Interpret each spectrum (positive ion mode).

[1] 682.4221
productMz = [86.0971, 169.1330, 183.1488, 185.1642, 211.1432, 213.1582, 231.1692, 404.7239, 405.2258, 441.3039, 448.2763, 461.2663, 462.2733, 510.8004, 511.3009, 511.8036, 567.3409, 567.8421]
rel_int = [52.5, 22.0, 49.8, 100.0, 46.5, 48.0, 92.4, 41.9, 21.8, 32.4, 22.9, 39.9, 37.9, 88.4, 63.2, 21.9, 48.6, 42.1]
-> Fragments with one fitting formula: 86.0971 C5H12N+. Commonly read as 86.0971 (leucine or isoleucine immonium), though other structures fit. Eluted at 4.7 min.

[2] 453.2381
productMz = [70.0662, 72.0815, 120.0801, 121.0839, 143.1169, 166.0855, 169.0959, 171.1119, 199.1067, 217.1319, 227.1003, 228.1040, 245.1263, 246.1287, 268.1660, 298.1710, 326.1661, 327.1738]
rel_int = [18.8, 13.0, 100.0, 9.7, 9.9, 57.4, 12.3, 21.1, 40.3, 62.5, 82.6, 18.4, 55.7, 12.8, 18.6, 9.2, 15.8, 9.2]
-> Fragments with one fitting formula: 72.0815 C4H10N+, 70.0662 C4H8N+. Commonly read as 70.0662 (proline immonium), though other structures fit. Eluted at 4.6 min.

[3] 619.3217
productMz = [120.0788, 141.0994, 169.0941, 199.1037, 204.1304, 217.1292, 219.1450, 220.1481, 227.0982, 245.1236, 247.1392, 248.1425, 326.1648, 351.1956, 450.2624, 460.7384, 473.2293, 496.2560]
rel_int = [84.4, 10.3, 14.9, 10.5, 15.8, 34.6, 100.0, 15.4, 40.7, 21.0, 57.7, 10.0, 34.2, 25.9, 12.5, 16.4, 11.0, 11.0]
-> Best ion formula, uncertain: C33H43N6O6+. Confidence 0.69. Eluted at 4.5 min.
Fragment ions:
m/z 199.1037 C4H15N4O5+
m/z 217.1292 C8H17N4O3+
m/z 219.1450 C8H19N4O3+
m/z 227.0982 C5H15N4O6+
m/z 245.1236 C9H17N4O4+
m/z 247.1392 C9H19N4O4+

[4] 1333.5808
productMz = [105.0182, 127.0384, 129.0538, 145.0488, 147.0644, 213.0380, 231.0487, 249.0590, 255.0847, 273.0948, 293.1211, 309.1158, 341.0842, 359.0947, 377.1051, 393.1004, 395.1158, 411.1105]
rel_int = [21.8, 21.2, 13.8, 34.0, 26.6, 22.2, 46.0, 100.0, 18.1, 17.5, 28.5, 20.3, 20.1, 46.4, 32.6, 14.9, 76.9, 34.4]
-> Fragments with one fitting formula: 105.0182 C3H5O4+. Eluted at 5.0 min.

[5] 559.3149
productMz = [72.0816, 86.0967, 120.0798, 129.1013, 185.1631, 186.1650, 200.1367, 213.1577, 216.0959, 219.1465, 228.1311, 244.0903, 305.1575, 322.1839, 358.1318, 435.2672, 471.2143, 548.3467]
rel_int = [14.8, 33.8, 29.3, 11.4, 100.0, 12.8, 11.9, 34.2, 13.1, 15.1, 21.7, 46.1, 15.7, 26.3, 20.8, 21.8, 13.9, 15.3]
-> Fragments with one fitting formula: 86.0967 C5H12N+, 72.0816 C4H10N+. Commonly read as 86.0967 (leucine or isoleucine immonium), though other structures fit. Eluted at 4.3 min.

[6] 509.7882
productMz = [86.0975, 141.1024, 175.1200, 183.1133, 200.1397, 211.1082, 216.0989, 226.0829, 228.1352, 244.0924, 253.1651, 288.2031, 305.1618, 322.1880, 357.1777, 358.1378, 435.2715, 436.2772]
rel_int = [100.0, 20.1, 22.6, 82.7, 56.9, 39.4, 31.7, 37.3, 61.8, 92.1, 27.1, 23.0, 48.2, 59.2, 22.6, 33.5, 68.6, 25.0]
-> Fragments with one fitting formula: 86.0975 C5H12N+. Commonly read as 86.0975 (leucine or isoleucine immonium), though other structures fit. Eluted at 4.2 min.

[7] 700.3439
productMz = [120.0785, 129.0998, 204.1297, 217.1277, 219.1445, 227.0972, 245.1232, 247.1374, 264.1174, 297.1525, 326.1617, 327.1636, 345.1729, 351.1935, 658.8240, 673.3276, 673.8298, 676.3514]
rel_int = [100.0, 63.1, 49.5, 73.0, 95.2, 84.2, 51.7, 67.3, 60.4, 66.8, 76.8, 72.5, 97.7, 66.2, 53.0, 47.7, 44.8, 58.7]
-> Unknown. Eluted at 4.5 min.

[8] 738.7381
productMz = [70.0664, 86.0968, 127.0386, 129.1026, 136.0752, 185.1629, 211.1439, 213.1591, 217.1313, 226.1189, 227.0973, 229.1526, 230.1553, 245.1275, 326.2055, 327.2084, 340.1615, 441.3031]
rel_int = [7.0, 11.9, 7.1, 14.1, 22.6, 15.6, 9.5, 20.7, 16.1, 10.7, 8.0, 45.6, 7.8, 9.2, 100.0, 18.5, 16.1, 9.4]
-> Fragments with one fitting formula: 86.0968 C5H12N+, 70.0664 C4H8N+. Eluted at 4.8 min.

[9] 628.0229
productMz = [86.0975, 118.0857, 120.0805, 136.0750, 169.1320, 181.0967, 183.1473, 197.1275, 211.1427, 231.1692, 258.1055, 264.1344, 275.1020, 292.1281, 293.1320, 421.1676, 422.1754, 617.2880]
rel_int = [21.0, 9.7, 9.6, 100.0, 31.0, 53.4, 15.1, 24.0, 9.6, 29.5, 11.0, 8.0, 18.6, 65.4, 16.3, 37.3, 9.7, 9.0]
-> Fragments with one fitting formula: 118.0857 C5H12NO2+, 86.0975 C5H12N+. Commonly read as 86.0975 (leucine or isoleucine immonium), though other structures fit. Eluted at 4.9 min.

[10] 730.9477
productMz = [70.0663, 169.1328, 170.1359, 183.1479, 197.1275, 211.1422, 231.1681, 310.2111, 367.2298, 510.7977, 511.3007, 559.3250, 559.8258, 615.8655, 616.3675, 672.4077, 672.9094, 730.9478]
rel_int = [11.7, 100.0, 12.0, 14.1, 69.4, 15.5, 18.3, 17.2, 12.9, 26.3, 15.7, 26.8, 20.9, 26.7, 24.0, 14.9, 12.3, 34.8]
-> Fragments with one fitting formula: 70.0663 C4H8N+. Eluted at 4.9 min.

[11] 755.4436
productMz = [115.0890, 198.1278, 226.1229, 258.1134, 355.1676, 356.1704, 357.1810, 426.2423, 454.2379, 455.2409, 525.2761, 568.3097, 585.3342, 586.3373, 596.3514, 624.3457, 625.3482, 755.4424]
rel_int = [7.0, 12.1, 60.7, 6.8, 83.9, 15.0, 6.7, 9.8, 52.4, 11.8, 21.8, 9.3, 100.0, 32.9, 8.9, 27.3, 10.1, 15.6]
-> No annotation. Eluted at 4.0 min.

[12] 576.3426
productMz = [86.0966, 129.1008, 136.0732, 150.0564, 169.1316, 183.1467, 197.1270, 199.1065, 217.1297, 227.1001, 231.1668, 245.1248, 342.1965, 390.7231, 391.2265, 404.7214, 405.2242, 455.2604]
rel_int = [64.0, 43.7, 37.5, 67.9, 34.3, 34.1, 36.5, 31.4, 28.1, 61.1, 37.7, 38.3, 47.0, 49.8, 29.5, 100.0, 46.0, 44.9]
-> Fragments with one fitting formula: 86.0966 C5H12N+. Commonly read as 86.0966 (leucine or isoleucine immonium), though other structures fit. Eluted at 4.6 min.

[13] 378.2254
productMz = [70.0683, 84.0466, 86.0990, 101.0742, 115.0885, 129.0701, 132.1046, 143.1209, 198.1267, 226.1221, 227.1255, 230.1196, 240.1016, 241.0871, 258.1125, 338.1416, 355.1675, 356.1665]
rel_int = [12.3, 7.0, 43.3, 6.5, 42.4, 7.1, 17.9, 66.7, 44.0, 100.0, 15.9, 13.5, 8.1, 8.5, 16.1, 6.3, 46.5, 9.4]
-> Reads as calcium adduct ion (CaC15H36N3O5+). Confidence 0.51. Eluted at 4.0 min.

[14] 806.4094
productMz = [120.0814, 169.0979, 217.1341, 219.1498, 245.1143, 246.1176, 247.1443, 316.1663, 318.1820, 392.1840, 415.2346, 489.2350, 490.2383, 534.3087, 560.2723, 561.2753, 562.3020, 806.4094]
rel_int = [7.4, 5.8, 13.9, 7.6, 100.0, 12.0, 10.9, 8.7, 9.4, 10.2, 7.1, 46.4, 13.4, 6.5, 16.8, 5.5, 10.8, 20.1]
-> Tentatively CC(NC(=O)C(NC(=O)C(N)Cc1ccccc1)C(C)C)C(=O)N1CCCC1C(=O)NC(Cc1ccccc1)C(=O)N1CCCC1C(=O)NC(CCC(=O)O)C(=O)O or a related isomer (C41H55N7O10, [M+H]+). Confidence 0.60. Eluted at 4.2 min.
Chance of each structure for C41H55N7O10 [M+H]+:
CC(NC(=O)C(NC(=O)C(N)Cc1ccccc1)C(C)C)C(=O)N1CCCC1C(=O)NC(Cc1ccccc1)C(=O)N1CCCC1C(=O)NC(CCC(=O)O)C(=O)O: 60%
other: 40%
Fragment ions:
m/z 120.0814 C8H10N+
m/z 169.0979 C8H13N2O2+
m/z 217.1341 C13H17N2O+
m/z 219.1498 C13H19N2O+
m/z 247.1443 C14H19N2O2+
m/z 316.1663 C17H22N3O3+
m/z 318.1820 C17H24N3O3+
m/z 806.4094 C41H56N7O10+ (precursor)

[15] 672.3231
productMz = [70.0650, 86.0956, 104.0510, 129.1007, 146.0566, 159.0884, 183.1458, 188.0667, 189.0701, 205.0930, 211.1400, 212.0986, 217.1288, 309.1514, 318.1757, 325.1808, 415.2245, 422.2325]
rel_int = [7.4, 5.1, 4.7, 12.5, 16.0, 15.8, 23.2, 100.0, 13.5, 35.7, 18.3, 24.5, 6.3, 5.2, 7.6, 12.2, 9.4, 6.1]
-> Fragments with one fitting formula: 86.0956 C5H12N+, 70.0650 C4H8N+. Eluted at 4.4 min.

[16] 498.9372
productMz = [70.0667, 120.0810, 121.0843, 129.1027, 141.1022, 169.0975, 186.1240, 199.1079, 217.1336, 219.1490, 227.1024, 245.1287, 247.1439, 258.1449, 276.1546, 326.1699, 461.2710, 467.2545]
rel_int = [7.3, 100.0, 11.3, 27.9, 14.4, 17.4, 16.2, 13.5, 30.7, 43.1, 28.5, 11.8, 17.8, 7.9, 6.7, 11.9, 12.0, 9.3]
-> Fragments with one fitting formula: 120.0810 C8H10N+, 70.0667 C4H8N+. Commonly read as 120.0810 (phenylalanine immonium), though other structures fit. Eluted at 4.2 min.

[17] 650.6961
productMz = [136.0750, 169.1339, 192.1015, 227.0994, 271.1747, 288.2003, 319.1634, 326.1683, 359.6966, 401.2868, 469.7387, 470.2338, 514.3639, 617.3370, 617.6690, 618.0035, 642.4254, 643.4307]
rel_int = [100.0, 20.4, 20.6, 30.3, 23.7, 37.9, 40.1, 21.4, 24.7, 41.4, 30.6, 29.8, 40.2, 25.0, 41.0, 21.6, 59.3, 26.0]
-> Unknown. Eluted at 5.0 min.

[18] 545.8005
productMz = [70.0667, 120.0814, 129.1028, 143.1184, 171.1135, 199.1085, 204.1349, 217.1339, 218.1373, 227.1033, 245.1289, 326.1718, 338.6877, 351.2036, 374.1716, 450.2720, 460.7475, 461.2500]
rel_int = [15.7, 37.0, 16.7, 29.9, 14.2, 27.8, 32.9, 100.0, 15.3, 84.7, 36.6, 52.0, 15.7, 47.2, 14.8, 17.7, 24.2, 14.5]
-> Fragments with one fitting formula: 120.0814 C8H10N+, 70.0667 C4H8N+. Commonly read as 120.0814 (phenylalanine immonium), 70.0667 (proline immonium), though other structures fit. Eluted at 4.2 min.

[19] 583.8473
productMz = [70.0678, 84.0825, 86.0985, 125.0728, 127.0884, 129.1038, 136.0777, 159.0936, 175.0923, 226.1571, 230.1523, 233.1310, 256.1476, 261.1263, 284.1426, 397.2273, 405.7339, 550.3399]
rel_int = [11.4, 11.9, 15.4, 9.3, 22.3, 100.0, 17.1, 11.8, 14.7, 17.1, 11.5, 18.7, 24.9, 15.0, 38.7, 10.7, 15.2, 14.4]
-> Fragments with one fitting formula: 129.1038 C6H13N2O+, 84.0825 C5H10N+. Eluted at 4.1 min.

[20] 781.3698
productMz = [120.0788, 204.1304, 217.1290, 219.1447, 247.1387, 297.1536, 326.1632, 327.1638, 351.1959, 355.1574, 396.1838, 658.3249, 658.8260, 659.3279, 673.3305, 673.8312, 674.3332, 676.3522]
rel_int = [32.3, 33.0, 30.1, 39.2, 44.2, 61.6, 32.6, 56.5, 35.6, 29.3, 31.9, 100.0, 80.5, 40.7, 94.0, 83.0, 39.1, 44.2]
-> Unassigned. Eluted at 4.4 min.

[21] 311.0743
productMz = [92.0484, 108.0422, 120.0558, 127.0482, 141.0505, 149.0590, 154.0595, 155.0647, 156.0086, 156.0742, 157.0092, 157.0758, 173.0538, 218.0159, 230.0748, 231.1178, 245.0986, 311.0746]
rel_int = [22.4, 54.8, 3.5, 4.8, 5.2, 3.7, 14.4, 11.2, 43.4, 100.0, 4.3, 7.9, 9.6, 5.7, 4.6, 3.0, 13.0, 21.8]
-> No confident match or formula. Eluted at 4.4 min.

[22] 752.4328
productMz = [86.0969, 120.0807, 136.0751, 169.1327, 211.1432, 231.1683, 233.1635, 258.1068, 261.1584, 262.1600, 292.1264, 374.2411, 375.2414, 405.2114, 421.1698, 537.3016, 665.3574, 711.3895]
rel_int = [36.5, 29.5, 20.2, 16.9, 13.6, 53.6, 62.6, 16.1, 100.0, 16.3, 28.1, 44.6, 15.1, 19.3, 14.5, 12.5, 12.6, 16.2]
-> Fragments with one fitting formula: 86.0969 C5H12N+. Commonly read as 86.0969 (leucine or isoleucine immonium), though other structures fit. Eluted at 5.2 min.

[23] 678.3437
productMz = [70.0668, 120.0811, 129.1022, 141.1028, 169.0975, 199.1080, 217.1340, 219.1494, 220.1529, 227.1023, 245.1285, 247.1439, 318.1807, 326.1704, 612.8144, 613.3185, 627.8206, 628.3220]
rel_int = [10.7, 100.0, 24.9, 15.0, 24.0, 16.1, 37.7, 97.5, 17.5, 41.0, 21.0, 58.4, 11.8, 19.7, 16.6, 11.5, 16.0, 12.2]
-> Fragments with one fitting formula: 120.0811 C8H10N+, 70.0668 C4H8N+. Commonly read as 120.0811 (phenylalanine immonium), though other structures fit. Eluted at 4.2 min.

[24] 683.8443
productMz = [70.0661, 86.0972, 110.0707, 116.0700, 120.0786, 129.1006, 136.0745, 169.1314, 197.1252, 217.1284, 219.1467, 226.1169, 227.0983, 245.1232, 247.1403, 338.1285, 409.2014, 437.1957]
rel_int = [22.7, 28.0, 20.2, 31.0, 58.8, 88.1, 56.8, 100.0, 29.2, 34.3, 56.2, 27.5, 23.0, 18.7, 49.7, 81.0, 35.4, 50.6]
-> Fragments with one fitting formula: 116.0700 C5H10NO2+, 86.0972 C5H12N+, 70.0661 C4H8N+. Commonly read as 86.0972 (leucine or isoleucine immonium), 70.0661 (proline immonium), though other structures fit. Eluted at 4.5 min.

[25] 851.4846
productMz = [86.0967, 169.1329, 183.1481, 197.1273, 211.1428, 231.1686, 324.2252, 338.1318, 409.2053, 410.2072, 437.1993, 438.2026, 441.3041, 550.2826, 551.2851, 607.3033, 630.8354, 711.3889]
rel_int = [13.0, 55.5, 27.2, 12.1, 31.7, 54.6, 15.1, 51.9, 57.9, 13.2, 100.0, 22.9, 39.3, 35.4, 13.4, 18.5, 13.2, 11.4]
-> Fragments with one fitting formula: 86.0967 C5H12N+. Eluted at 5.1 min.

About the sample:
Source given for the study: food metagenome
Mass spectrometer: maXis
Preparation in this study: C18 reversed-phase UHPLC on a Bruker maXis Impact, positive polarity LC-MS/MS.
Study design: A test dataset of diverse food samples (plant, meat, dairy, fish, processed foods) analysed by untargeted LC-MS/MS for a food ontology and metabolomics workshop. Each run is a different food item; no experimental intervention is designed.
Method: maXis Impact C18 RP-UHPLC positive mode
Setting: food
Material: home made stuffed peppers (cumin, salt, pepper, creamcheese, chedar cheese, mozerella cheese, bacon, jalipino peppers)
Dataset: GFOP CMI workshop test data
Accession: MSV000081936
